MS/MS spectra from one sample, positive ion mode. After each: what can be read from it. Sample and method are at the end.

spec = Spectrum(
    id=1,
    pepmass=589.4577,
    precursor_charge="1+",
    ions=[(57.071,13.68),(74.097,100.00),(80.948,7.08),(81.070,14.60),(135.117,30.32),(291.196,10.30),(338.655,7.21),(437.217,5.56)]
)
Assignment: Tentative composition C35H61N2O5+. This ion alone may not settle the call. Elutes at 7.7 min.
Assigned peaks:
- 57.071 = C4H9+
- 74.097 = C4H12N+
- 81.070 = C6H9+
- 135.117 = C10H15+
- 291.196 = C18H27O3+

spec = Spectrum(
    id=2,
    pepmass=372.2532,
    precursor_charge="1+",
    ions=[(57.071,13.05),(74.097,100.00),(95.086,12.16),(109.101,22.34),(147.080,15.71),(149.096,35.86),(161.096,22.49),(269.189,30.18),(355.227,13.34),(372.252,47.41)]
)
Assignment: Likely formula C23H33NO3 ([M+H]+, ion C23H34NO3+). Elutes at 7.7 min.
Assigned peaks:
- 57.071 = C4H9+
- 74.097 = C4H12N+
- 95.086 = C7H11+
- 109.101 = C8H13+
- 147.080 = C10H11O+
- 149.096 = C10H13O+
- 161.096 = C11H13O+
- 355.227 = C23H31O3+ loss of NH3
- 372.252 = precursor

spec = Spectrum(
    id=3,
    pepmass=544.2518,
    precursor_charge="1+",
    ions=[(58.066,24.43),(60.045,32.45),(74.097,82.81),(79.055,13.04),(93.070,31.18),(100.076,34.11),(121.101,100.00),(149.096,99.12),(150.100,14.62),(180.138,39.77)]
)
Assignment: Low-mass fragments fit 149.096 C10H13O+, 100.076 C5H10NO+, 93.070 C7H9+, 79.055 C6H7+, 74.097 C4H12N+. Ranked ion formulas (unconfirmed): C22H43NO12P+, score 0.42; C27H39NNaO9+, score 0.11. Elutes at 8.2 min.

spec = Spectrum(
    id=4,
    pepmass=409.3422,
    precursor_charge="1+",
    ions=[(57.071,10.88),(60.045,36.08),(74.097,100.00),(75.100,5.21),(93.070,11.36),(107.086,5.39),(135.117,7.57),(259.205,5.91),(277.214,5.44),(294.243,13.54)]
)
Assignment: Tentative composition C24H45N2O3+. This ion alone may not settle the call. Elutes at 8.3 min.
Assigned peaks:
- 57.071 = C4H9+
- 60.045 = C2H6NO+
- 74.097 = C4H12N+
- 93.070 = C7H9+
- 107.086 = C8H11+
- 135.117 = C10H15+
- 294.243 = C18H32NO2+

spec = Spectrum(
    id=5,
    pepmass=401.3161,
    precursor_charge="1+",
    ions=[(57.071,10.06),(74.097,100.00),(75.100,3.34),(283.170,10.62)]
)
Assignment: Ranked ion formulas (unconfirmed): C25H41N2O2+, score 0.68. Top candidate: [M+H]+ of C25H40N2O2. Assuming C25H41N2O2+: assigned ions: 74.097 C4H12N+, 57.071 C4H9+. Elutes at 7.9 min.

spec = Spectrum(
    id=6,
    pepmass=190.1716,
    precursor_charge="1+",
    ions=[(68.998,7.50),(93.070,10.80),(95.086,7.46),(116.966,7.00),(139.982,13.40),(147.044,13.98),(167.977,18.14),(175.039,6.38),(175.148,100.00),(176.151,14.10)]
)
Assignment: Unassigned. Elutes at 8.1 min.

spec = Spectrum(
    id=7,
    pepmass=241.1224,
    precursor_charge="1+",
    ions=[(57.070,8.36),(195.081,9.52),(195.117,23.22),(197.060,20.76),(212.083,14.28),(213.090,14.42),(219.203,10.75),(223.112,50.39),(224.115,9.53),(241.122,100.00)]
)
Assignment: Likely formula C16H16O2 ([M+H]+, ion C16H17O2+). Elutes at 7.8 min.
Assigned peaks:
- 57.070 = C4H9+
- 195.081 = C14H11O+ loss of C2H6O
- 195.117 = C15H15+ loss of CH2O2
- 197.060 = C13H9O2+ loss of C3H8
- 212.083 = C14H12O2+•
- 223.112 = C16H15O+ loss of H2O
- 241.122 = precursor

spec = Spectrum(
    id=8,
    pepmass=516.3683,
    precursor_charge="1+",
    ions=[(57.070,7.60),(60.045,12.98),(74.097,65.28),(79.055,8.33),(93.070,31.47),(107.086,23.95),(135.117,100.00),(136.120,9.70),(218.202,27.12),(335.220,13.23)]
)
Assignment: Tentative composition C31H50NO5+. Elutes at 8.3 min.
Assigned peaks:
- 57.070 = C4H9+
- 79.055 = C6H7+
- 93.070 = C7H9+
- 107.086 = C8H11+
- 135.117 = C10H15+

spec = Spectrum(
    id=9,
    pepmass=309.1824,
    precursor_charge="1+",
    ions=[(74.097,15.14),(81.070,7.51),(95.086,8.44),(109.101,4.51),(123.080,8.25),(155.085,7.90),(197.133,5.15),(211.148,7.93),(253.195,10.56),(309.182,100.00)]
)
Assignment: Composition C19H26NaO2+; not identified further. This ion alone may not settle the call. Elutes at 8.1 min.
Assigned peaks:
- 81.070 = C6H9+
- 95.086 = C7H11+
- 109.101 = C8H13+
- 123.080 = C8H11O+
- 155.085 = C12H11+
- 197.133 = C15H17+
- 211.148 = C16H19+ loss of C3H7NaO2
- 309.182 = precursor

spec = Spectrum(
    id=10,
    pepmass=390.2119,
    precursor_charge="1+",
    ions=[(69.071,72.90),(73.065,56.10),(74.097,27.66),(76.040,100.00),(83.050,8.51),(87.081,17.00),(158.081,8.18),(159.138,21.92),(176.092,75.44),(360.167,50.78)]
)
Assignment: Tentative composition C18H32NO8+. Elutes at 8.0 min.
Assigned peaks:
- 69.071 = C5H9+
- 73.065 = C4H9O+
- 74.097 = C4H12N+
- 76.040 = C2H6NO2+
- 83.050 = C5H7O+
- 87.081 = C5H11O+
- 158.081 = C7H12NO3+
- 159.138 = C9H19O2+
- 176.092 = C7H14NO4+
- 360.167 = C16H26NO8+ loss of C2H6

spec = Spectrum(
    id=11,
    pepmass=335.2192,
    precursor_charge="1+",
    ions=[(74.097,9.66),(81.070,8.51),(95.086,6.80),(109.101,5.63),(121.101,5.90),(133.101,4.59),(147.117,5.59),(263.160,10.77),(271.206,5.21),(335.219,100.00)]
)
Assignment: Tentative composition C18H32NaO4+. This spectrum alone may not be enough to confirm it. Elutes at 7.8 min.
Assigned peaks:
- 81.070 = C6H9+
- 95.086 = C7H11+
- 109.101 = C8H13+
- 147.117 = C11H15+
- 335.219 = precursor

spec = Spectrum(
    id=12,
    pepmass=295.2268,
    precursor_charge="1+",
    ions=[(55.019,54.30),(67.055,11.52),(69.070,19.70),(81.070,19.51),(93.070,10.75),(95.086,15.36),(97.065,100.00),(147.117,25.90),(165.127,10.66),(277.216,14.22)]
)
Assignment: Likely formula C18H30O3 ([M+H]+, ion C18H31O3+). Elutes at 7.8 min.
Assigned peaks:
- 55.019 = C3H3O+
- 67.055 = C5H7+
- 69.070 = C5H9+
- 81.070 = C6H9+
- 93.070 = C7H9+
- 95.086 = C7H11+
- 97.065 = C6H9O+
- 147.117 = C11H15+
- 165.127 = C11H17O+
- 277.216 = C18H29O2+ loss of H2O

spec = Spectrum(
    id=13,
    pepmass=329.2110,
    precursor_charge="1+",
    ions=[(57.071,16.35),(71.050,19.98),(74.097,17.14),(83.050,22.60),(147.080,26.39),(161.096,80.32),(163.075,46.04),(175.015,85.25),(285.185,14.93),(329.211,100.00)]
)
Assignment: Tentative composition C21H29O3+. Elutes at 7.6 min.
Assigned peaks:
- 57.071 = C4H9+
- 71.050 = C4H7O+
- 83.050 = C5H7O+
- 147.080 = C10H11O+
- 161.096 = C11H13O+
- 163.075 = C10H11O2+
- 285.185 = C19H25O2+ loss of C2H4O
- 329.211 = precursor
Structure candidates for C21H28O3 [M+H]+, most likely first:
- 11-Ketoprogesterone, CC(=O)C1CCC2C3CCC4=CC(=O)CCC4(C)C3C(=O)CC12C: 21%
- Segesterone, C=C1CC2C3CCC4=CC(=O)CCC4C3CCC2(C)C1(O)C(C)=O: 7%
- CC(C)=CC1C(C(=O)OC2CC(=O)C(C3C=CCC3)=C2C)C1(C)C: 6%
- something else: 66%

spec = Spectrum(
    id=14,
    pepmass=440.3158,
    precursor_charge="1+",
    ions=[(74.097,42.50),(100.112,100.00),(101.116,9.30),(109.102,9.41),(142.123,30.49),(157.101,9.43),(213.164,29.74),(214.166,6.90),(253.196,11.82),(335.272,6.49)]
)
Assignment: Tentative composition C28H42NO3+. Elutes at 7.7 min.
Assigned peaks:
- 74.097 = C4H12N+
- 100.112 = C6H14N+
- 109.102 = C8H13+
- 142.123 = C8H16NO+
- 157.101 = C12H13+
- 213.164 = C16H21+
- 253.196 = C19H25+

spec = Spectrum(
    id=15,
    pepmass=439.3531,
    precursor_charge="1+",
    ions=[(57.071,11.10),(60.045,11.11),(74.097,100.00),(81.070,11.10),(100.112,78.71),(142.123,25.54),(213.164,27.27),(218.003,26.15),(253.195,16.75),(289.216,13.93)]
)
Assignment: Ranked ion formulas (unconfirmed): C25H47N2O4+, score 0.66. Top candidate: [M+H]+ of C25H46N2O4. Assuming C25H47N2O4+: fragments: 213.164 C16H21+, 142.123 C8H16NO+, 100.112 C6H14N+, 81.070 C6H9+, 74.097 C4H12N+, 60.045 C2H6NO+, 57.071 C4H9+. Elutes at 7.7 min.

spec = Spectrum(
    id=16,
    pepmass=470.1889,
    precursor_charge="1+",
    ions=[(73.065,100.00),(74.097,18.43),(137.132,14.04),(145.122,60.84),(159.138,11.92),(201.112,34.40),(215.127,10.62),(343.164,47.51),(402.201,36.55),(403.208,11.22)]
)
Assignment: Low-mass fragments fit 159.138 C9H19O2+, 145.122 C8H17O2+, 74.097 C4H12N+, 73.065 C4H9O+. Elutes at 8.0 min.

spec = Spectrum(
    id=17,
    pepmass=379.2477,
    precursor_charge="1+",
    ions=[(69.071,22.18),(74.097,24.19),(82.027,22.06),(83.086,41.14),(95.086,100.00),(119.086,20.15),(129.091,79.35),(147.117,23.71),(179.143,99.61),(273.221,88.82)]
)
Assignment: Likely formula C22H34O5 ([M+H]+, ion C22H35O5+). Elutes at 8.1 min.
Assigned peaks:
- 69.071 = C5H9+
- 83.086 = C6H11+
- 95.086 = C7H11+
- 119.086 = C9H11+
- 129.091 = C7H13O2+
- 147.117 = C11H15+
- 179.143 = C12H19O+
- 273.221 = C19H29O+

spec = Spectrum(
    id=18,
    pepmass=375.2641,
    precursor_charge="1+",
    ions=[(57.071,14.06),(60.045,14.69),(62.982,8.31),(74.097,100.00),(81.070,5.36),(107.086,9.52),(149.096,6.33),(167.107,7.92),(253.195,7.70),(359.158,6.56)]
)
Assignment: Tentative composition C22H35N2O3+. Elutes at 7.9 min.
Assigned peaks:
- 57.071 = C4H9+
- 60.045 = C2H6NO+
- 74.097 = C4H12N+
- 81.070 = C6H9+
- 107.086 = C8H11+
- 149.096 = C10H13O+
- 167.107 = C10H15O2+
- 253.195 = C19H25+

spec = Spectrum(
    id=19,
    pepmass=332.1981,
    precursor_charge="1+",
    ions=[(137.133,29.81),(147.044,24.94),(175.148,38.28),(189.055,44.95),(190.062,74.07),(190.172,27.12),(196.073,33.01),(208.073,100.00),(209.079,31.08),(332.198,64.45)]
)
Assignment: Reads as metal adduct ion. Elutes at 8.0 min.

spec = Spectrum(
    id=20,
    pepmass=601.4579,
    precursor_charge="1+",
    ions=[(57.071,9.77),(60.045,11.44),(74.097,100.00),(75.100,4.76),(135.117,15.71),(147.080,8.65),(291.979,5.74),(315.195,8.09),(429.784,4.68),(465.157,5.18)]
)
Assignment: Low-mass fragments fit 135.117 C10H15+, 74.097 C4H12N+. Elutes at 7.9 min.

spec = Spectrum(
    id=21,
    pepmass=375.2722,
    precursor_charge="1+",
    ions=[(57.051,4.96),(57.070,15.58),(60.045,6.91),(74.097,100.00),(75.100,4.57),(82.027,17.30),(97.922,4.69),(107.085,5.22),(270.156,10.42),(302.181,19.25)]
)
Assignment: Composition C23H36NO3+; not identified further. The selected precursor is its M+1 isotope peak. Elutes at 7.7 min.

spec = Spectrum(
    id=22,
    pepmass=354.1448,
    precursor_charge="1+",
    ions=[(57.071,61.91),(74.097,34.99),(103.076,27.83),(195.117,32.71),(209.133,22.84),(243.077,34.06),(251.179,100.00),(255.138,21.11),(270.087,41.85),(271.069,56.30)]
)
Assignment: Low-mass fragments fit 74.097 C4H12N+. Elutes at 7.7 min.

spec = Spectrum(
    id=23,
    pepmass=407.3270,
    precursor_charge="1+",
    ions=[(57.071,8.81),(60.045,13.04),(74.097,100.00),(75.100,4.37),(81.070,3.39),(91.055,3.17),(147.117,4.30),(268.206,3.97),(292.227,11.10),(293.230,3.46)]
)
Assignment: Low-mass fragments fit 74.097 C4H12N+. Ranked ion formulas (unconfirmed): C24H43N2O3+, score 0.42. Elutes at 7.8 min.

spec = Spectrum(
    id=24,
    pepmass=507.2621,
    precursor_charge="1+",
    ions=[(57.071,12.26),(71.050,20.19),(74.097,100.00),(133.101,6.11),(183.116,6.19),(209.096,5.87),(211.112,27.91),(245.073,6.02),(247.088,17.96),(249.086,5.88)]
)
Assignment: Low-mass fragments fit 74.097 C4H12N+, 71.050 C4H7O+. Elutes at 8.1 min.

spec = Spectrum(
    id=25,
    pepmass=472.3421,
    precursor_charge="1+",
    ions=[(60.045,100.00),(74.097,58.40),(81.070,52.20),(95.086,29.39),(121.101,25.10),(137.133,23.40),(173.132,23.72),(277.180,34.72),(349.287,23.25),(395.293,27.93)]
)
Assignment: Tentative composition C29H46NO4+. Elutes at 8.1 min.
Assigned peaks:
- 60.045 = C2H6NO+
- 74.097 = C4H12N+
- 81.070 = C6H9+
- 95.086 = C7H11+
- 137.133 = C10H17+
- 173.132 = C13H17+
- 277.180 = C17H25O3+

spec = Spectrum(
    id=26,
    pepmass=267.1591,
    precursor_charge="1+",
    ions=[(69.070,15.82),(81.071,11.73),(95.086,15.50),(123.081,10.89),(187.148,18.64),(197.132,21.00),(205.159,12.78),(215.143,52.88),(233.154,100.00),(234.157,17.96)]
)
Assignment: Likely formula C15H22O4 ([M+H]+, ion C15H23O4+). Elutes at 8.1 min.

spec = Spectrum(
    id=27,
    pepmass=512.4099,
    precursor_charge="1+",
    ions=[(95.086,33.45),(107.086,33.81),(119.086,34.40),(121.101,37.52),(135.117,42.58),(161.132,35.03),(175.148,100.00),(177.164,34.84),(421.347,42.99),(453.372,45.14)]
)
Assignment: Likely formula C33H53NO3 ([M+H]+, ion C33H54NO3+). Elutes at 7.8 min.
Assigned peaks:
- 95.086 = C7H11+
- 107.086 = C8H11+
- 119.086 = C9H11+
- 135.117 = C10H15+
- 161.132 = C12H17+
- 175.148 = C13H19+
- 177.164 = C13H21+
- 421.347 = C30H45O+ loss of C3H9NO2

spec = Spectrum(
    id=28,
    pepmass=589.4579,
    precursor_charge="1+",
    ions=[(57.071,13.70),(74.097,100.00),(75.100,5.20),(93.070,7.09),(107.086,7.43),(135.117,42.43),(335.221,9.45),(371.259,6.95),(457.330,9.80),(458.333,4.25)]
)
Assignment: Ranked ion formulas (unconfirmed): C35H61N2O5+, score 0.52. Assuming C35H61N2O5+: fragments: 371.259 C24H35O3+, 335.221 C20H31O4+, 135.117 C10H15+, 107.086 C8H11+, 93.070 C7H9+, 74.097 C4H12N+, 57.071 C4H9+. Elutes at 8.3 min.

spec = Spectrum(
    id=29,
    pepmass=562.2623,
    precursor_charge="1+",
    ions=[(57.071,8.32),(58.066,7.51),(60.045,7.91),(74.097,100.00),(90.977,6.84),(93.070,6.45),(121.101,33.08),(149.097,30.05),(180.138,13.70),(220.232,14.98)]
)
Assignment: Low-mass fragments fit 149.097 C10H13O+, 93.070 C7H9+, 74.097 C4H12N+. Elutes at 8.1 min.

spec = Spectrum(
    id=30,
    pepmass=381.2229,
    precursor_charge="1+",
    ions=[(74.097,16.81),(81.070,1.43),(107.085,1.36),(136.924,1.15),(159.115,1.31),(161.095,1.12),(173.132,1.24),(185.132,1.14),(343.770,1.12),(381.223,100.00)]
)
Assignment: Low-mass fragments fit 107.085 C8H11+, 81.070 C6H9+, 74.097 C4H12N+. Ranked ion formulas (unconfirmed): C16H33N2O8+, score 0.41. Elutes at 7.9 min.

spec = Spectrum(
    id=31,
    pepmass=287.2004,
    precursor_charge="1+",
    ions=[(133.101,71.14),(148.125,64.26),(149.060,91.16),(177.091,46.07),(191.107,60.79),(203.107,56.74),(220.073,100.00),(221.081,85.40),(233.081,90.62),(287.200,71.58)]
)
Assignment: Tentative composition C19H27O2+. Elutes at 8.3 min.
Assigned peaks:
- 148.125 = C11H16+•
- 149.060 = C9H9O2+
- 177.091 = C11H13O2+
- 191.107 = C12H15O2+ loss of C7H12
- 203.107 = C13H15O2+ loss of C6H12
- 287.200 = precursor
Structure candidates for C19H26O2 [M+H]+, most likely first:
- C=C(C)C1CCC(C)=CC1c1c(OC)cc(C)cc1OC: 18%
- Cannabichromevarin, CCCc1cc(O)c2c(c1)OC(C)(CCC=C(C)C)C=C2: 11%
- something else: 71%

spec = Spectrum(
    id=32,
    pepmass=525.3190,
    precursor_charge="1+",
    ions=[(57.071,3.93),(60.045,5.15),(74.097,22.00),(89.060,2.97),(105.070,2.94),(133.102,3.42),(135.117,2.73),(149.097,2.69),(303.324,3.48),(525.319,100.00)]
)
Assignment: Composition C30H46NaO6+; not identified further. This ion alone may not settle the call. Elutes at 8.2 min.

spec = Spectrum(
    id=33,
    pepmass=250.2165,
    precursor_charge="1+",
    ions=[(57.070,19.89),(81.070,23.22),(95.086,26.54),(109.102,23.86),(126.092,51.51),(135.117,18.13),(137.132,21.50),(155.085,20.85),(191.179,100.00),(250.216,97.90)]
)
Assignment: Likely formula C16H27NO ([M+H]+, ion C16H28NO+). Elutes at 8.1 min.
Assigned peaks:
- 57.070 = C4H9+
- 81.070 = C6H9+
- 95.086 = C7H11+
- 109.102 = C8H13+
- 126.092 = C7H12NO+
- 135.117 = C10H15+
- 137.132 = C10H17+
- 191.179 = C14H23+ loss of C2H5NO
- 250.216 = precursor

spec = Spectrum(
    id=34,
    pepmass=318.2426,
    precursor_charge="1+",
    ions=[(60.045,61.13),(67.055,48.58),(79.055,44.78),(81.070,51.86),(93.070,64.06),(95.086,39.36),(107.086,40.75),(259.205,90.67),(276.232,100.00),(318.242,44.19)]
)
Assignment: Likely formula C20H31NO2 ([M+H]+, ion C20H32NO2+). Elutes at 8.3 min.
Assigned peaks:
- 60.045 = C2H6NO+
- 67.055 = C5H7+
- 79.055 = C6H7+
- 81.070 = C6H9+
- 93.070 = C7H9+
- 95.086 = C7H11+
- 107.086 = C8H11+
- 276.232 = C18H30NO+ loss of C2H2O
- 318.242 = precursor

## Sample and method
Source given for the study: environmental samples
Acquired on: Q Exactive HF
Study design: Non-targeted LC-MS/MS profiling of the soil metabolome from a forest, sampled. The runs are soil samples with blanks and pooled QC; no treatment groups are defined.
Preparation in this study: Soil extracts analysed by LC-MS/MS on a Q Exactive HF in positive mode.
Material: forest soil
Method: positive mode LC-MS/MS, Q Exactive HF
Setting: forest
Dataset: Tuebingen Forest Soil Meta-Metabolome
